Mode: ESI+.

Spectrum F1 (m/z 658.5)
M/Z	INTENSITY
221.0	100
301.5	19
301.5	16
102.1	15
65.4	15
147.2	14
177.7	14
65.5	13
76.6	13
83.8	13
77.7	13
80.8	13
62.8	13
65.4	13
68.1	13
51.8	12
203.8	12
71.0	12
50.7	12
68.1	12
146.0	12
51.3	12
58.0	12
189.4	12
Composition C33H72NO11+; not identified further. A better scan would help confirm this. Elutes at 383 s. CE 30.

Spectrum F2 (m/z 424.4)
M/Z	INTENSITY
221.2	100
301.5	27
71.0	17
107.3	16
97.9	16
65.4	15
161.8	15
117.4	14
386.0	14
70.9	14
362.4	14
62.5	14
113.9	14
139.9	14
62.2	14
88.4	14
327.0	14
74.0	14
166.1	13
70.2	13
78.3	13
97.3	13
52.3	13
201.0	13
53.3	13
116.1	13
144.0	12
Composition C22H50NO6+; not identified further. A better scan would help confirm this. Elutes at 384 s. CE 30.

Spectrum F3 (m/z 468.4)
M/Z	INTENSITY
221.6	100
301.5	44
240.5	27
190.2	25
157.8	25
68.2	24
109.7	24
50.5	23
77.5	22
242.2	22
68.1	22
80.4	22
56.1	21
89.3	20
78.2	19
Composition C24H54NO7+; not identified further. A better scan would help confirm this. Elutes at 389 s. CE 30.

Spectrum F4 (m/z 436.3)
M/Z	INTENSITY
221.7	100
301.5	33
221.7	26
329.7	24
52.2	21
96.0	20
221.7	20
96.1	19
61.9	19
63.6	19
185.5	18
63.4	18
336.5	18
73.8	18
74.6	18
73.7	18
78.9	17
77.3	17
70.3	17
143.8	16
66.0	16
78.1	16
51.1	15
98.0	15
Tentative composition C26H46NO4+. A better scan would help confirm this. Elutes at 392 s. CE 30.

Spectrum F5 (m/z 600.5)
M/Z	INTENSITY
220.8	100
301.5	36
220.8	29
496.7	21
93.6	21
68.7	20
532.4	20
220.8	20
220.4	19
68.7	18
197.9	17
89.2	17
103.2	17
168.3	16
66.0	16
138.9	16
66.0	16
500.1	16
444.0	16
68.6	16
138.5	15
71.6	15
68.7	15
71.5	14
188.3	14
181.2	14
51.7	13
Composition C30H66NO10+; not identified further. A better scan would help confirm this. Elutes at 394 s. CE 30.

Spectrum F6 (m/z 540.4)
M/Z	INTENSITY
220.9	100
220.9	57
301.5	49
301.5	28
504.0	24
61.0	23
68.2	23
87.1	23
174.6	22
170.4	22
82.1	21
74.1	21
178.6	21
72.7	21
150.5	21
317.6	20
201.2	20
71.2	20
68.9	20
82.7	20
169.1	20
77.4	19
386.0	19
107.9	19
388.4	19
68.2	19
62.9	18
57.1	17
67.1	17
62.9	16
Composition C28H62NO8+; not identified further. A better scan would help confirm this. Elutes at 397 s. CE 30.

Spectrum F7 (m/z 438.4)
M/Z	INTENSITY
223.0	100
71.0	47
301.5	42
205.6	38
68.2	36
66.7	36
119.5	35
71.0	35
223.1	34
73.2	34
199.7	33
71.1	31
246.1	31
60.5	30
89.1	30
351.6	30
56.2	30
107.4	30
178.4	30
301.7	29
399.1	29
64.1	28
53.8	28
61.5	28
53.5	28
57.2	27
Composition C23H52NO6+; not identified further. A better scan would help confirm this. Elutes at 404 s. CE 30.

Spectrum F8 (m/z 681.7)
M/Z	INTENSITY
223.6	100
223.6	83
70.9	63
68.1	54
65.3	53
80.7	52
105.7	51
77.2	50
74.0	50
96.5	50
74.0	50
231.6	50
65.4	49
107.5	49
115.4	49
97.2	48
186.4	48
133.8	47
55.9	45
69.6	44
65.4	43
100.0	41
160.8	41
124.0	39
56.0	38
Composition C42H85N2O4+; not identified further. A better scan would help confirm this. Elutes at 406 s. CE 30.

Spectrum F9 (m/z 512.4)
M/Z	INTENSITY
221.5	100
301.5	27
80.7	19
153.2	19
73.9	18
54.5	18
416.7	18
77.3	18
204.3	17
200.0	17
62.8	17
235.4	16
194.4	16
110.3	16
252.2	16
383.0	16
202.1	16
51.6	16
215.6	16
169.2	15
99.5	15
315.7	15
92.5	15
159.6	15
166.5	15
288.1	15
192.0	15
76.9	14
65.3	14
Composition C26H58NO8+; not identified further. A better scan would help confirm this. Elutes at 407 s. CE 30.

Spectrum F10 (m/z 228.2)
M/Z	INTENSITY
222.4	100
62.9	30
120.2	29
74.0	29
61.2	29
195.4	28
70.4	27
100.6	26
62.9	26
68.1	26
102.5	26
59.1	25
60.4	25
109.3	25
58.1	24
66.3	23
Composition C13H26NO2+; not identified further. A better scan would help confirm this. Elutes at 408 s. CE 30.

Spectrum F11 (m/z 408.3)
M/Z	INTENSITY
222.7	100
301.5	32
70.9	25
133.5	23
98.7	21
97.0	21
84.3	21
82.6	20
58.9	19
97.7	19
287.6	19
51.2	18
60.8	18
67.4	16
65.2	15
Tentative composition C24H42NO4+. Another ion of the same compound would help confirm this. Elutes at 408 s. CE 30.

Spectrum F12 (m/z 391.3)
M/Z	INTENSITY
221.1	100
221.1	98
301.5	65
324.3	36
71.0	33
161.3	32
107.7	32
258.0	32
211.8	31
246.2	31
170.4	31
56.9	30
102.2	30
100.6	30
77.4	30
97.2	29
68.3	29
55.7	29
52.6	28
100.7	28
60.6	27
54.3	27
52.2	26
Tentative composition C24H39O4+. Another ion of the same compound would help confirm this. Elutes at 409 s. CE 30.

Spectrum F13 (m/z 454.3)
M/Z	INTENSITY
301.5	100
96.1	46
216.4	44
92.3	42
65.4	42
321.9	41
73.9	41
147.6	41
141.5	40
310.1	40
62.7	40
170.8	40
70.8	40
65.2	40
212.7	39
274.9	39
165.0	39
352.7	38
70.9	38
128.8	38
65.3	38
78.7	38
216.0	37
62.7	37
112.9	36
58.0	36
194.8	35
Tentative composition C26H41NNaO4+. Another ion of the same compound would help confirm this. Elutes at 410 s. CE 30.

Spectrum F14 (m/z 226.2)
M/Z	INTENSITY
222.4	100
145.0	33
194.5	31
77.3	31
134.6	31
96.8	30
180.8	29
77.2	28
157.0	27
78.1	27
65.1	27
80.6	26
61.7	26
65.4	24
Tentative composition C13H24NO2+. Another ion of the same compound would help confirm this. The spectrum may be mixed. Elutes at 411 s. CE 30.

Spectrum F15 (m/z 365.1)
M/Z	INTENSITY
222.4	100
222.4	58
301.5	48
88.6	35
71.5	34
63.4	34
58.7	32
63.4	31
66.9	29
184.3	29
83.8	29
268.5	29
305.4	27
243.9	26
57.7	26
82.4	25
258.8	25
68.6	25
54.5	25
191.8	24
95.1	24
Composition C20H22NaO5+; not identified further. Another ion of the same compound would help confirm this. Elutes at 411 s. CE 30.

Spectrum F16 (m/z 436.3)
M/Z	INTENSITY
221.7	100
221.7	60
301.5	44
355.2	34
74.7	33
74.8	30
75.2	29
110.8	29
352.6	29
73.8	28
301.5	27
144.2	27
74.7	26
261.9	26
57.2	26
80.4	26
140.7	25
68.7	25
Composition C26H46NO4+; not identified further. A better scan would help confirm this. Elutes at 412 s. CE 30.

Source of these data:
Mass spectrometer: Thermo Q Exactive HF-X Orbitrap
Preparation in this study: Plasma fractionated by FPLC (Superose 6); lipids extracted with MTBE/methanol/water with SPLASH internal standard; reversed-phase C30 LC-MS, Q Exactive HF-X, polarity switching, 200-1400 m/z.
Method: reversed phase C30, polarity switching
Run type: pooled QC
Sample: material: Blood (plasma); sample source: Plasma VLDL Fraction; chromatography: Reversed phase; Thermo Accucore C30 (150 x 2.1 mm, 2.6 µm)
Project: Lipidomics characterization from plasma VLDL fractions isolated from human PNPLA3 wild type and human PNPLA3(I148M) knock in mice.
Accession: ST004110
